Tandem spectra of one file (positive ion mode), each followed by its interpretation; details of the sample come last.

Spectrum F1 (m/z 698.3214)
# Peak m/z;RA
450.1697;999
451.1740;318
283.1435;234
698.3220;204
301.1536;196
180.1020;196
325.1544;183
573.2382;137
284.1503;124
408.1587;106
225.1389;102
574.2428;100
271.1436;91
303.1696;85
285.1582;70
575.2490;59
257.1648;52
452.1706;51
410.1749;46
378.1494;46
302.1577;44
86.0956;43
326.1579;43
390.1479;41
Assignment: Ion C35H48N5O8S+, likely [M+H]+ of C35H47N5O8S; structure open. RT = 193 s.
Fragment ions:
m/z 698.3220 C35H48N5O8S+ (precursor)
m/z 574.2428 C33H36NO8+
m/z 303.1696 C17H23N2O3+
m/z 257.1648 C16H21N2O+
m/z 180.1020 C10H14NO2+
m/z 86.0956 C5H12N+

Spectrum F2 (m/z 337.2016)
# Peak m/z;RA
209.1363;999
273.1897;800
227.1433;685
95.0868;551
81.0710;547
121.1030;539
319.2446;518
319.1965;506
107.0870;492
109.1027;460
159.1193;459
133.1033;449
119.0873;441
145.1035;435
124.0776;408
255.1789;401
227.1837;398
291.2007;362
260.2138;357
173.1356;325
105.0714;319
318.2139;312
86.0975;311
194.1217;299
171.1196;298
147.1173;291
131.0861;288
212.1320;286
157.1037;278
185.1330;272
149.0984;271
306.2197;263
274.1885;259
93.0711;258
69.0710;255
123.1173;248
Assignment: Low-mass fragments fit 147.1173 C11H15+, 131.0861 C10H11+, 123.1173 C9H15+, 95.0868 C7H11+, 93.0711 C7H9+, 86.0975 C5H12N+, 81.0710 C6H9+, 69.0710 C5H9+. Possible markers: 86.0975 (leucine or isoleucine immonium). RT = 193 s

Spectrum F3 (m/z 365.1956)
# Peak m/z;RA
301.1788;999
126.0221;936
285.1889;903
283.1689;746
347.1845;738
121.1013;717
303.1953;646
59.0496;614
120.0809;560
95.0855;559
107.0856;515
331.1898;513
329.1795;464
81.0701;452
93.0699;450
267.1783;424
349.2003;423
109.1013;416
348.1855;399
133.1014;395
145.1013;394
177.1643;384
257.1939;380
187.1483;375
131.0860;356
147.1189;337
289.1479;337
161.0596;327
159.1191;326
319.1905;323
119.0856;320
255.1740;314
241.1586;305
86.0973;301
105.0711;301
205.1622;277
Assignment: Neutral losses: H2O to 347.1845, CH2O2 to 319.1905, CH2O2 + H2O to 301.1788. Low-mass fragments fit 145.1013 C11H13+, 133.1014 C10H13+, 131.0860 C10H11+, 121.1013 C9H13+, 120.0809 C8H10N+, 119.0856 C9H11+, 109.1013 C8H13+, 107.0856 C8H11+, 105.0711 C8H9+, 95.0855 C7H11+, 93.0699 C7H9+, 86.0973 C5H12N+, 81.0701 C6H9+, 59.0496 C3H7O+. Possible markers: 120.0809 (phenylalanine immonium), 86.0973 (leucine or isoleucine immonium). RT = 194 s

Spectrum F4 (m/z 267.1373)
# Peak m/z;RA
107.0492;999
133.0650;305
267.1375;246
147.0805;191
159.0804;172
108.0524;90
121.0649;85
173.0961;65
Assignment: Ion C18H19O2+, likely [M+H]+ of C18H18O2; structure open. RT = 194 s.
Fragment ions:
m/z 267.1375 C18H19O2+ (precursor)
m/z 173.0961 C12H13O+
m/z 159.0804 C11H11O+
m/z 147.0805 C10H11O+
m/z 133.0650 C9H9O+
m/z 121.0649 C8H9O+
m/z 107.0492 C7H7O+
Ranked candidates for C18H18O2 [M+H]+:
4b,5,6,10b,11,12-hexahydrochrysene-2,8-diol, Oc1ccc2c(c1)CCC1c3ccc(O)cc3CCC21: 0.08
Oc1ccc2c(c1)CCC1(C2)Cc2ccc(O)cc2C1: 0.05
Oc1ccc2c(c1)CC1(CC2)Cc2ccc(O)cc2C1: 0.04
not listed: 0.83

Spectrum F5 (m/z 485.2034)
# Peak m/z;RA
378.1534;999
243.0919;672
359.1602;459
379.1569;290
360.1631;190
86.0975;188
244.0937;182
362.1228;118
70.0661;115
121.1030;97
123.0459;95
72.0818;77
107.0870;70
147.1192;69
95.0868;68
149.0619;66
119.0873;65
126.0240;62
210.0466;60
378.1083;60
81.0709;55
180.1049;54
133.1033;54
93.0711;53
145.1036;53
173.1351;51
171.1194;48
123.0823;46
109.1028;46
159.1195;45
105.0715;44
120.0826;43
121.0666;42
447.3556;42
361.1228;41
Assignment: Low-mass fragments fit 95.0868 C7H11+, 93.0711 C7H9+, 86.0975 C5H12N+, 81.0709 C6H9+, 72.0818 C4H10N+, 70.0661 C4H8N+. Possible markers: 86.0975 (leucine or isoleucine immonium). RT = 195 s

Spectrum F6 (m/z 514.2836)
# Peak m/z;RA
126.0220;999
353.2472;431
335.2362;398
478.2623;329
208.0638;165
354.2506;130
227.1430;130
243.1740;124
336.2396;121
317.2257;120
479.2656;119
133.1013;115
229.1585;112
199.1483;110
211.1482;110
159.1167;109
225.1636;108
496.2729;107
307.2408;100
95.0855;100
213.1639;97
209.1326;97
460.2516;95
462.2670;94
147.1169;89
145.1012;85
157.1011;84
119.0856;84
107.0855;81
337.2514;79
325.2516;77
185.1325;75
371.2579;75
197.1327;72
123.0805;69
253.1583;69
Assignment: Tentatively 7-oxo-taurodeoxycholate, CC(CCC(=O)NCCS(=O)(=O)O)C1CCC2C3C(=O)CC4CC(O)CCC4(C)C3CC(O)C12C (C26H43NO7S, [M+H]+). RT = 196 s.
Fragment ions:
m/z 496.2729 C26H42NO6S+
m/z 478.2623 C26H40NO5S+
m/z 460.2516 C26H38NO4S+
m/z 371.2579 C24H35O3+
m/z 353.2472 C24H33O2+
m/z 337.2514 C24H33O+
m/z 335.2362 C24H31O+
m/z 325.2516 C23H33O+
m/z 317.2257 C24H29+
m/z 307.2408 C23H31+
m/z 253.1583 C18H21O+
m/z 243.1740 C17H23O+
m/z 229.1585 C16H21O+
m/z 227.1430 C16H19O+
m/z 225.1636 C17H21+
m/z 213.1639 C16H21+
m/z 211.1482 C16H19+
m/z 209.1326 C16H17+
m/z 208.0638 C7H14NO4S+
m/z 199.1483 C15H19+
m/z 197.1327 C15H17+
m/z 185.1325 C14H17+
m/z 159.1167 C12H15+
m/z 157.1011 C12H13+
m/z 147.1169 C11H15+
m/z 145.1012 C11H13+
m/z 133.1013 C10H13+
m/z 126.0220 C2H8NO3S+
m/z 123.0805 C8H11O+
m/z 119.0856 C9H11+
m/z 107.0855 C8H11+
m/z 95.0855 C7H11+
Ranked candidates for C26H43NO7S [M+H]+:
7-oxo-taurodeoxycholate, CC(CCC(=O)NCCS(=O)(=O)O)C1CCC2C3C(=O)CC4CC(O)CCC4(C)C3CC(O)C12C: 0.51
not listed: 0.49

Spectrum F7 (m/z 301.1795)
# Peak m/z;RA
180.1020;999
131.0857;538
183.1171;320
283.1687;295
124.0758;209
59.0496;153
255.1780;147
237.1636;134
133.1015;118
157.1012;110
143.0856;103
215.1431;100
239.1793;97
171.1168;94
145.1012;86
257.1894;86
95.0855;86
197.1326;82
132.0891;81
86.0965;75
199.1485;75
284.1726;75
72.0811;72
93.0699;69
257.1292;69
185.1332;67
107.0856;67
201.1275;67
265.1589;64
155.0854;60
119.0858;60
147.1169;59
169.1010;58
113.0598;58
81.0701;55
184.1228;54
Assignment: Ion formula C19H25O3+; adduct and structure open. RT = 196 s.
Fragment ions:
m/z 283.1687 C19H23O2+
m/z 265.1589 C19H21O+
m/z 257.1894 C18H25O+
m/z 239.1793 C18H23+
m/z 237.1636 C18H21+
m/z 215.1431 C15H19O+
m/z 201.1275 C14H17O+
m/z 199.1485 C15H19+
m/z 197.1326 C15H17+
m/z 185.1332 C14H17+
m/z 183.1171 C14H15+
m/z 171.1168 C13H15+
m/z 169.1010 C13H13+
m/z 157.1012 C12H13+
m/z 155.0854 C12H11+
m/z 147.1169 C11H15+
m/z 145.1012 C11H13+
m/z 143.0856 C11H11+
m/z 133.1015 C10H13+
m/z 131.0857 C10H11+
m/z 119.0858 C9H11+
m/z 113.0598 C6H9O2+
m/z 107.0856 C8H11+
m/z 95.0855 C7H11+
m/z 93.0699 C7H9+
m/z 81.0701 C6H9+
m/z 59.0496 C3H7O+

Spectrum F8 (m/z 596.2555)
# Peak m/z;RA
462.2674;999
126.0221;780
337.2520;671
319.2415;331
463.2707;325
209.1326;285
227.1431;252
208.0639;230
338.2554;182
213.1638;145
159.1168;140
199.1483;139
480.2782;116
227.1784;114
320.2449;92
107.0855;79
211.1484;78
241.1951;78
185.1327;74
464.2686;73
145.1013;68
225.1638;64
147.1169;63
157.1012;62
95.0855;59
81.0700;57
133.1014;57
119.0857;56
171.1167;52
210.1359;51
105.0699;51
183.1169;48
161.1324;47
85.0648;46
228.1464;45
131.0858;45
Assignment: [M+H]+ of C26H45NO10S2; a weak lead is 3-Sulfocholyltaurine, CC(CCC(=O)NCCS(=O)(=O)O)C1CCC2C3C(O)CC4CC(OS(=O)(=O)O)CCC4(C)C3CC(O)C12C or something close to it. RT = 197 s.
Fragment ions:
m/z 464.2686 C22H42NO7S+
m/z 337.2520 C24H33O+
m/z 319.2415 C24H31+
m/z 241.1951 C18H25+
m/z 227.1784 C17H23+
m/z 227.1431 C16H19O+
m/z 225.1638 C17H21+
m/z 213.1638 C16H21+
m/z 211.1484 C16H19+
m/z 209.1326 C16H17+
m/z 208.0639 C7H14NO4S+
m/z 199.1483 C15H19+
m/z 185.1327 C14H17+
m/z 183.1169 C14H15+
m/z 171.1167 C13H15+
m/z 161.1324 C12H17+
m/z 159.1168 C12H15+
m/z 157.1012 C12H13+
m/z 147.1169 C11H15+
m/z 145.1013 C11H13+
m/z 133.1014 C10H13+
m/z 131.0858 C10H11+
m/z 126.0221 C2H8NO3S+
m/z 119.0857 C9H11+
m/z 107.0855 C8H11+
m/z 105.0699 C8H9+
m/z 95.0855 C7H11+
m/z 85.0648 C5H9O+
m/z 81.0700 C6H9+
Ranked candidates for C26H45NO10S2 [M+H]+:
3-Sulfocholyltaurine, CC(CCC(=O)NCCS(=O)(=O)O)C1CCC2C3C(O)CC4CC(OS(=O)(=O)O)CCC4(C)C3CC(O)C12C: 0.40
CC(CCC(=O)NCCS(=O)(=O)O)C1CCC2C3C(OS(=O)(=O)O)CC4CC(O)CCC4(C)C3CC(O)C12C: 0.13
CC(CCC(=O)NCCS(=O)(=O)O)C1CCC2C3C(OS(=O)(=O)O)C(O)C4CC(O)CCC4(C)C3CCC12C: 0.06
not listed: 0.41

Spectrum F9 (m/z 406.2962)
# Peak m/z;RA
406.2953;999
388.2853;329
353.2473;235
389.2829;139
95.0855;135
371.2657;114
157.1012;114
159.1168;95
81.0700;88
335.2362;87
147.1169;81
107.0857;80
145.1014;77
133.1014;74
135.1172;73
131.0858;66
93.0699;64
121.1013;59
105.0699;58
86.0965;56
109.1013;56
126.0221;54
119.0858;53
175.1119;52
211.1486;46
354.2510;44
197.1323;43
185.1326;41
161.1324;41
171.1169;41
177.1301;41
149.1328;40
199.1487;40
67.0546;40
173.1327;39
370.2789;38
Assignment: Ion formula C24H40NO4+; adduct and structure open. Class: Steroids and steroid derivatives. A better scan would help confirm this. RT = 197 s.
Fragment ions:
m/z 406.2953 C24H40NO4+ (precursor)
m/z 388.2853 C24H38NO3+
m/z 353.2473 C24H33O2+
m/z 335.2362 C24H31O+
m/z 211.1486 C16H19+
m/z 199.1487 C15H19+
m/z 197.1323 C15H17+
m/z 185.1326 C14H17+
m/z 175.1119 C12H15O+
m/z 173.1327 C13H17+
m/z 171.1169 C13H15+
m/z 161.1324 C12H17+
m/z 159.1168 C12H15+
m/z 157.1012 C12H13+
m/z 149.1328 C11H17+
m/z 147.1169 C11H15+
m/z 145.1014 C11H13+
m/z 135.1172 C10H15+
m/z 133.1014 C10H13+
m/z 131.0858 C10H11+
m/z 121.1013 C9H13+
m/z 119.0858 C9H11+
m/z 109.1013 C8H13+
m/z 107.0857 C8H11+
m/z 105.0699 C8H9+
m/z 95.0855 C7H11+
m/z 93.0699 C7H9+
m/z 86.0965 C5H12N+
m/z 81.0700 C6H9+
m/z 67.0546 C5H7+

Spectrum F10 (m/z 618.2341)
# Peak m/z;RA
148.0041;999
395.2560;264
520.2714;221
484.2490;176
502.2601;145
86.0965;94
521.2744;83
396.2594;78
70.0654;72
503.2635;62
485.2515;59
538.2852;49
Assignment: [M+Na]+ of C26H45NO10S2; a weak lead is 3-Sulfocholyltaurine, CC(CCC(=O)NCCS(=O)(=O)O)C1CCC2C3C(O)CC4CC(OS(=O)(=O)O)CCC4(C)C3CC(O)C12C or something close to it. RT = 197 s.
Fragment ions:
m/z 538.2852 C26H45NNaO7S+
m/z 520.2714 C26H43NNaO6S+
m/z 86.0965 C5H12N+
m/z 70.0654 C4H8N+
Ranked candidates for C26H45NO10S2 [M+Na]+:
3-Sulfocholyltaurine, CC(CCC(=O)NCCS(=O)(=O)O)C1CCC2C3C(O)CC4CC(OS(=O)(=O)O)CCC4(C)C3CC(O)C12C: 0.14
CC(CCC(=O)NCCS(=O)(=O)O)C1CCC2C3C(OS(=O)(=O)O)CC4CC(O)CCC4(C)C3CC(O)C12C: 0.09
CC(CCC(=O)NCCS(=O)(=O)O)C1CCC2C3C(OS(=O)(=O)O)C(O)C4CC(O)CCC4(C)C3CCC12C: 0.07
not listed: 0.70

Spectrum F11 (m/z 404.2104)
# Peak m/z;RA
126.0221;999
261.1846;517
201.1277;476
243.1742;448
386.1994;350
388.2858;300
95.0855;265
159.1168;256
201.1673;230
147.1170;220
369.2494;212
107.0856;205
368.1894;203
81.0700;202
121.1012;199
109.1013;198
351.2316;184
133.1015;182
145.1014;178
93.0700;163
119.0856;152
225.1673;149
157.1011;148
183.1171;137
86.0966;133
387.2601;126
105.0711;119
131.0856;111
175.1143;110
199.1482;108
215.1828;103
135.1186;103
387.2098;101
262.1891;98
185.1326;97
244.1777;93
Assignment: Tentative composition C19H34NO6S+. RT = 198 s.
Fragment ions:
m/z 387.2098 C19H33NO5S+•
m/z 386.1994 C19H32NO5S+
m/z 368.1894 C19H30NO4S+
m/z 261.1846 C17H25O2+
m/z 243.1742 C17H23O+
m/z 225.1673 C14H25S+
m/z 215.1828 C13H27S+
m/z 201.1673 C12H25S+
m/z 201.1277 C14H17O+
m/z 199.1482 C15H19+
m/z 185.1326 C14H17+
m/z 183.1171 C14H15+
m/z 175.1143 C9H19OS+
m/z 159.1168 C12H15+
m/z 157.1011 C12H13+
m/z 147.1170 C11H15+
m/z 145.1014 C11H13+
m/z 133.1015 C10H13+
m/z 131.0856 C10H11+
m/z 126.0221 C2H8NO3S+
m/z 121.1012 C9H13+
m/z 119.0856 C9H11+
m/z 109.1013 C8H13+
m/z 107.0856 C8H11+
m/z 105.0711 C8H9+
m/z 95.0855 C7H11+
m/z 93.0700 C7H9+
m/z 86.0966 C5H12N+
m/z 81.0700 C6H9+

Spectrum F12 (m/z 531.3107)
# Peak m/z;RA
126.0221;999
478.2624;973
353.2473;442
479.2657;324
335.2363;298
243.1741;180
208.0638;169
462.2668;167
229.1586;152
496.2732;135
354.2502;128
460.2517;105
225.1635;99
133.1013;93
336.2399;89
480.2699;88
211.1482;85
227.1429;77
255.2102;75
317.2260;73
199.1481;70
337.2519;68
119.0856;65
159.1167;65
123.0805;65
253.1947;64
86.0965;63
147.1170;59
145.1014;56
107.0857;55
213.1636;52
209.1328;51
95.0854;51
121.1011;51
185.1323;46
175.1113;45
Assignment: Tentative composition C26H47N2O7S+. RT = 199 s.
Fragment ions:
m/z 496.2732 C26H42NO6S+
m/z 478.2624 C26H40NO5S+
m/z 460.2517 C26H38NO4S+
m/z 255.2102 C19H27+
m/z 253.1947 C19H25+
m/z 243.1741 C17H23O+
m/z 229.1586 C16H21O+
m/z 227.1429 C16H19O+
m/z 225.1635 C17H21+
m/z 213.1636 C16H21+
m/z 211.1482 C16H19+
m/z 208.0638 C7H14NO4S+
m/z 199.1481 C15H19+
m/z 185.1323 C14H17+
m/z 175.1113 C12H15O+
m/z 159.1167 C12H15+
m/z 147.1170 C11H15+
m/z 145.1014 C11H13+
m/z 133.1013 C10H13+
m/z 126.0221 C2H8NO3S+
m/z 123.0805 C8H11O+
m/z 121.1011 C9H13+
m/z 119.0856 C9H11+
m/z 107.0857 C8H11+
m/z 95.0854 C7H11+
m/z 86.0965 C5H12N+
Ranked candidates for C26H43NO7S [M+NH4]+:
CC(CCC(=O)NCCS(=O)(=O)O)C1CCC2C3C(=O)C(O)C4CC(O)CCC4(C)C3CCC12C (in silico): 0.14
not listed: 0.86

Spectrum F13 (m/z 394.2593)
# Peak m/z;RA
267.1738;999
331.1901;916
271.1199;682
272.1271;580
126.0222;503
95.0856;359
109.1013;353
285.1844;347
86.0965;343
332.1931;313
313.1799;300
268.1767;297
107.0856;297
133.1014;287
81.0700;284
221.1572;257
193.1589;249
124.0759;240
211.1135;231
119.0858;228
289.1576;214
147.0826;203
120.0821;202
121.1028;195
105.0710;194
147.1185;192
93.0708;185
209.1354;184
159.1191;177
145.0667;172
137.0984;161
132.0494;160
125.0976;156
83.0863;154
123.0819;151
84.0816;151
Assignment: Tentative composition C22H36NO5+. RT = 199 s.
Fragment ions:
m/z 331.1901 C20H27O4+
m/z 313.1799 C20H25O3+
m/z 285.1844 C19H25O2+
m/z 267.1738 C19H23O+
m/z 211.1135 C15H15O+
m/z 193.1589 C13H21O+
m/z 133.1014 C10H13+
m/z 119.0858 C9H11+
m/z 109.1013 C8H13+
m/z 107.0856 C8H11+
m/z 105.0710 C8H9+
m/z 95.0856 C7H11+
m/z 93.0708 C7H9+
m/z 83.0863 C6H11+
m/z 81.0700 C6H9+

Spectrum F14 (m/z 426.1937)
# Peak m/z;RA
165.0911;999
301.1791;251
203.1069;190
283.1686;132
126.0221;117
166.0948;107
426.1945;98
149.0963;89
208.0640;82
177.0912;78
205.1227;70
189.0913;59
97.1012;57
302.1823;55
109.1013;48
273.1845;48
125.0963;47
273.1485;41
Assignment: Ion C21H32NO6S+, likely [M+H]+ of C21H31NO6S; structure open. RT = 200 s.
Fragment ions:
m/z 426.1945 C21H32NO6S+ (precursor)
m/z 301.1791 C19H25O3+
m/z 283.1686 C19H23O2+
m/z 273.1845 C18H25O2+
m/z 273.1485 C17H21O3+
m/z 208.0640 C7H14NO4S+
m/z 205.1227 C13H17O2+
m/z 203.1069 C13H15O2+
m/z 189.0913 C12H13O2+
m/z 177.0912 C11H13O2+
m/z 165.0911 C10H13O2+
m/z 149.0963 C10H13O+
m/z 126.0221 C2H8NO3S+
m/z 125.0963 C8H13O+
m/z 109.1013 C8H13+
m/z 97.1012 C7H13+

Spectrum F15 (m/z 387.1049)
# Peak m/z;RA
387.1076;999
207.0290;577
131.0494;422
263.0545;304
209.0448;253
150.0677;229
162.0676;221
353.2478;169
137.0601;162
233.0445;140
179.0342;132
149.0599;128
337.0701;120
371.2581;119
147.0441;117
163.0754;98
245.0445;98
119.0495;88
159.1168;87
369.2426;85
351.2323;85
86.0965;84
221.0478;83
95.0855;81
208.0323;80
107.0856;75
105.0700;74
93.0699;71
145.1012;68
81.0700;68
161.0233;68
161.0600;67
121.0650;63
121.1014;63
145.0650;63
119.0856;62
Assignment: Low-mass fragments fit 159.1168 C12H15+, 145.1012 C11H13+, 121.1014 C9H13+, 119.0856 C9H11+, 107.0856 C8H11+, 105.0700 C8H9+, 95.0855 C7H11+, 93.0699 C7H9+, 86.0965 C5H12N+, 81.0700 C6H9+. Candidate ion formulas, none certain: C15H19N2O10+ (79% of fragment height). RT = 201 s

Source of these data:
Organism or sample type: Mus musculus
Acquired on: Q-Exactive
Preparation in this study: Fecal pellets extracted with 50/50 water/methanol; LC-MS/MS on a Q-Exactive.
Sample metadata: genotype: LDLR knockout; time: collection 10; cage: 2; setting: In chamber; extract: 50/50 water/methanol; medium: high-fat diet; treatment: intermittent hypoxia (IHH); latitude and longitude as deposited: 32.84 N, 117.26 W; material: feces; dose: 8 weeks
Data set: Mouse Fecal Metabolites
